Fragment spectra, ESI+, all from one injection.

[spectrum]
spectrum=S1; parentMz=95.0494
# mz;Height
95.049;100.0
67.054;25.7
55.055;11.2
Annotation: Ion formula C6H7O+; adduct and structure open. A better scan would help confirm this. (p = 0.97). RT 2.4 min. CE 30.
Peak assignments: m/z 67.054 C5H7+ loss of CO; m/z 95.049 precursor

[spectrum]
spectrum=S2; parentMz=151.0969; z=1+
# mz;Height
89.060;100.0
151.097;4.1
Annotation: [M+H]+ of C6H14O4; a weak lead is Triethylene glycol, OCCOCCOCCO or something close to it. (p = 0.52). RT 2.4 min. CE 30.
Peak assignments: m/z 89.060 C4H9O2+ loss of C2H6O2; m/z 151.097 precursor
Ranked candidates for C6H14O4 [M+H]+: Triethylene glycol, OCCOCCOCCO, p=0.46; something else, p=0.54

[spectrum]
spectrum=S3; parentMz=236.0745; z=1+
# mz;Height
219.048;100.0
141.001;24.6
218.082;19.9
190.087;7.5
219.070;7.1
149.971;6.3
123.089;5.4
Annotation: Likely Diphenylsulfone, O=S(=O)(c1ccccc1)c1ccccc1 (C12H10O2S, [M+NH4]+). (p = 0.89). RT 2.4 min. CE 30.
Peak assignments: m/z 141.001 C6H5O2S+ from *S(=O)(=O)c1ccccc1; m/z 190.087 C11H12NO2+ loss of CH2S; m/z 219.048 C12H11O2S+ loss of NH3
Ranked candidates for C12H10O2S [M+NH4]+: Diphenylsulfone, O=S(=O)(c1ccccc1)c1ccccc1, p=0.89; something else, p=0.11

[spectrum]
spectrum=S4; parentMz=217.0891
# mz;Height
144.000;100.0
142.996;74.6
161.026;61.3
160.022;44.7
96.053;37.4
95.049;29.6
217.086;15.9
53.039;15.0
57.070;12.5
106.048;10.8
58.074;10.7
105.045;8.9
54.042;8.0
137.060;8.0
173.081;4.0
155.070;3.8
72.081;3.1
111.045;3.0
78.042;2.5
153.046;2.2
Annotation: Likely magnesium adduct ion: MgC4H16N3O4Na+. (p = 0.55). RT 2.4 min. CE 30.

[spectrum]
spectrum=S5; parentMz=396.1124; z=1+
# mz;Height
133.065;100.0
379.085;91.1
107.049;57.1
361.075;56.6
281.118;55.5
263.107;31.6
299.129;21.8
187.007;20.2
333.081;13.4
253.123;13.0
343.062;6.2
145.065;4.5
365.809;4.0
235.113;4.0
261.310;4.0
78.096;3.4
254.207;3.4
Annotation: [M+NH4]+ of C18H18O7S; a weak lead is Enterolactone 3''-sulfate, O=C1OCC(Cc2cccc(OS(=O)(=O)O)c2)C1Cc1cccc(O)c1 or something close to it. (p = 0.53). RT 2.4 min. CE 30.
Peak assignments: m/z 107.049 C7H7O+; m/z 133.065 C9H9O+; m/z 145.065 C10H9O+; m/z 187.007 C7H7O4S+; m/z 253.123 C17H17O2+ loss of CH5NO5S; m/z 299.129 C18H19O4+ loss of H3NO3S; m/z 333.081 C17H17O5S+ loss of CH5NO2; m/z 361.075 C18H17O6S+ loss of H2O + NH3; m/z 379.085 C18H19O7S+ loss of NH3
Ranked candidates for C18H18O7S [M+NH4]+: Enterolactone 3'-sulfate, O=C1OCC(Cc2cccc(O)c2)C1Cc1cccc(OS(=O)(=O)O)c1, p=0.30; Enterolactone 3''-sulfate, O=C1OCC(Cc2cccc(OS(=O)(=O)O)c2)C1Cc1cccc(O)c1, p=0.26; something else, p=0.44

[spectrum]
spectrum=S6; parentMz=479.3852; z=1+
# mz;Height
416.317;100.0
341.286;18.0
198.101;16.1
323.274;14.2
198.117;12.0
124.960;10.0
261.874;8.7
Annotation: Likely formula C28H47NO4 ([M+NH4]+, ion C28H51N2O4+). (p = 0.78). RT 2.3 min. CE 30.
Peak assignments: m/z 198.101 C9H14N2O3+•; m/z 416.317 C26H42NO3+ loss of C2H9NO
Ranked candidates for C28H47NO4 [M+NH4]+: gamma-aminobutyrolithocholic acid, CC(CCC(=O)NCCCC(=O)O)C1CCC2C3CCC4CC(O)CCC4(C)C3CCC12C, p=0.14; CCOC1CCC2(C)C(CCC3C2CCC2(C)C(C(C)CCC(=O)NCC(=O)O)CCC32)C1 (in silico), p=0.06; Glycolithocholic acid ethyl ester, CCOC(=O)CNC(=O)CCC(C)C1CCC2C3CCC4CC(O)CCC4(C)C3CCC12C, p=0.05; something else, p=0.75

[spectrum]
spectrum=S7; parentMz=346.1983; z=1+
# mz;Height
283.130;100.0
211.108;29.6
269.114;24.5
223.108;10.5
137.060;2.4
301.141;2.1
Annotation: Ranked ion formulas (unconfirmed): C15H28N3O6+ 0.88. The first would be C15H27N3O6 as [M+H]+. If C15H28N3O6+: fragment formulas: 283.130 C13H19N2O5+, 269.114 C12H17N2O5+, 211.108 C10H15N2O3+. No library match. RT 2.4 min. CE 30.

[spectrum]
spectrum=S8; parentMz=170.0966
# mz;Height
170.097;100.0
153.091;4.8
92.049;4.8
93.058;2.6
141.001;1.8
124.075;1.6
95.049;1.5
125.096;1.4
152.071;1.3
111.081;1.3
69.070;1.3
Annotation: Ion formula C12H12N+; adduct and structure open. RT 2.4 min. CE 30.

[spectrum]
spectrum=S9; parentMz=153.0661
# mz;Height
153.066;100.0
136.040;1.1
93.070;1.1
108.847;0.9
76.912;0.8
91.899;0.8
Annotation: Likely formula C7H8N2O2 ([M+H]+, ion C7H9N2O2+). RT 2.4 min. CE 30.

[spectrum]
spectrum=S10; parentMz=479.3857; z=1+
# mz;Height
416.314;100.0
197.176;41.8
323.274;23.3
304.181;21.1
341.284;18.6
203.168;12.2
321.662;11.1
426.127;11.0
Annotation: Tentative composition C28H51N2O4+. A better scan would help confirm this. RT 2.4 min. CE 30.

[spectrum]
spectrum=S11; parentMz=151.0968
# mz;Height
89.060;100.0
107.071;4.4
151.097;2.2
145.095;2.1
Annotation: Likely formula C6H14O4 ([M+H]+, ion C6H15O4+). (p = 0.86). RT 2.4 min. CE 30.
Peak assignments: m/z 89.060 C4H9O2+ loss of C2H6O2; m/z 107.071 C4H11O3+ loss of C2H4O; m/z 151.097 precursor
Ranked candidates for C6H14O4 [M+H]+: Triethylene glycol, OCCOCCOCCO, p=0.11; something else, p=0.89

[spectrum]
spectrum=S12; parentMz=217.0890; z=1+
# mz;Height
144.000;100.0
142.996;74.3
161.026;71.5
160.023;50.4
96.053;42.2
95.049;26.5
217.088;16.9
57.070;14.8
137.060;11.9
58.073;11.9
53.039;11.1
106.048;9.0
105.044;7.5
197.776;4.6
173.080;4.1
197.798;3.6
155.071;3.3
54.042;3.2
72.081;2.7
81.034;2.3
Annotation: Likely magnesium adduct ion: MgC4H16N3O4Na+. (p = 0.55). RT 2.3 min. CE 30.

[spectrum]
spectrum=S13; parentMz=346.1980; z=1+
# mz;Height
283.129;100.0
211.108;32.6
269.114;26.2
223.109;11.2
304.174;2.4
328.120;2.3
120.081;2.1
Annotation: Ranked ion formulas (unconfirmed): C15H28N3O6+ 0.80. The first would be C15H27N3O6 as [M+H]+. If C15H28N3O6+: fragment formulas: 283.129 C13H19N2O5+, 269.114 C12H17N2O5+, 211.108 C10H15N2O3+. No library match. RT 2.3 min. CE 30.

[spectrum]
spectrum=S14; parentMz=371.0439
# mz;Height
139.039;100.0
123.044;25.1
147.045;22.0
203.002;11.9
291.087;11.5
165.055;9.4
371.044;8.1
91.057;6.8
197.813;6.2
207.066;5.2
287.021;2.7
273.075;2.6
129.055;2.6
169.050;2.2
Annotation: Likely formula C15H14O9S ([M+H]+, ion C15H15O9S+). (p = 0.99). RT 2.3 min. CE 30.
Peak assignments: m/z 123.044 C7H7O2+; m/z 139.039 C7H7O3+; m/z 147.045 C9H7O2+; m/z 165.055 C9H9O3+; m/z 203.002 C7H7O5S+ loss of C8H8O4; m/z 207.066 C11H11O4+ loss of C4H4O5S; m/z 291.087 C15H15O6+ loss of SO3; m/z 371.044 precursor
Ranked candidates for C15H14O9S [M+H]+: Catechin 3'-sulfate, O=S(=O)(O)Oc1cc(C2Oc3cc(O)cc(O)c3CC2O)ccc1O, p=0.06; Catechin 4'-sulfate, O=S(=O)(O)Oc1ccc(C2Oc3cc(O)cc(O)c3CC2O)cc1O, p=0.04; something else, p=0.90

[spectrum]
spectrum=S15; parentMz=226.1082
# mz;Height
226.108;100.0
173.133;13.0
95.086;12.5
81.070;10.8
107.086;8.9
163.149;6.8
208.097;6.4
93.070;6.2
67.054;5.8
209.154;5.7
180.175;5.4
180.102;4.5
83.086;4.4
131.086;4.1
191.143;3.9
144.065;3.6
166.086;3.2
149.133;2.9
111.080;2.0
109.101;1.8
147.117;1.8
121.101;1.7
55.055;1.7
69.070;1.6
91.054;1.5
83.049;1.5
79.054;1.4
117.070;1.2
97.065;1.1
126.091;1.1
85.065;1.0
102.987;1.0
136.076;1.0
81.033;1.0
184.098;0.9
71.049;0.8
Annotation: Ion formula C11H16NO4+; adduct and structure open. (p = 0.92) The spectrum may be mixed. RT 2.4 min. CE 30.
Peak assignments: m/z 55.055 C4H7+ loss of C7H9NO4; m/z 67.054 C5H7+ loss of C6H9NO4; m/z 69.070 C5H9+ loss of C6H7NO4; m/z 71.049 C4H7O+ loss of C7H9NO3; m/z 79.054 C6H7+ loss of C5H9NO4; m/z 81.033 C5H5O+ loss of C6H11NO3; m/z 81.070 C6H9+ loss of C5H7NO4; m/z 83.049 C5H7O+ loss of C6H9NO3; m/z 83.086 C6H11+ loss of C5H5NO4; m/z 85.065 C5H9O+ loss of C6H7NO3; m/z 91.054 C7H7+ loss of C4H9NO4; m/z 93.070 C7H9+ loss of C4H7NO4; m/z 95.086 C7H11+ loss of C4H5NO4; m/z 97.065 C6H9O+ loss of C5H7NO3; m/z 107.086 C8H11+ loss of C3H5NO4; m/z 109.101 C8H13+ loss of C3H3NO4; m/z 111.080 C7H11O+ loss of C4H5NO3; m/z 117.070 C9H9+ loss of C2H7NO4; m/z 121.101 C9H13+ loss of C2H3NO4; m/z 126.091 C7H12NO+ loss of C4H4O3; m/z 131.086 C10H11+ loss of CH5NO4; m/z 136.076 C8H10NO+ loss of C3H6O3; m/z 144.065 C6H10NO3+ loss of C5H6O; m/z 166.086 C9H12NO2+ loss of C2H4O2; m/z 180.102 C10H14NO2+ loss of CH2O2; m/z 184.098 C9H14NO3+ loss of C2H2O; m/z 208.097 C11H14NO3+ loss of H2O; m/z 226.108 precursor

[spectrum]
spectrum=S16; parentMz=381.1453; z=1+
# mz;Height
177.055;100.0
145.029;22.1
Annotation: Tentatively COc1cc(C=CC(=O)NC(Cc2c[nH]c3ccccc23)C(=O)O)ccc1O (C21H20N2O5, [M+H]+). (p = 0.50). RT 2.4 min. CE 30.
Peak assignments: m/z 145.029 C9H5O2+; m/z 177.055 C10H9O3+
Ranked candidates for C21H20N2O5 [M+H]+: COc1cc(C=CC(=O)NC(Cc2c[nH]c3ccccc23)C(=O)O)ccc1O, p=0.50; COc1cc(C=CC(=O)OC(=O)C(N)Cc2c[nH]c3ccccc23)ccc1O (in silico), p=0.04; something else, p=0.46

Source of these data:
Source: Homo sapiens
Acquired on: Thermo Q Exactive Plus Orbitrap
Method: HILIC, positive mode
Time: time point 8
Material: jejunum lumen supernatant
Run details: factor: Time point 8
Title: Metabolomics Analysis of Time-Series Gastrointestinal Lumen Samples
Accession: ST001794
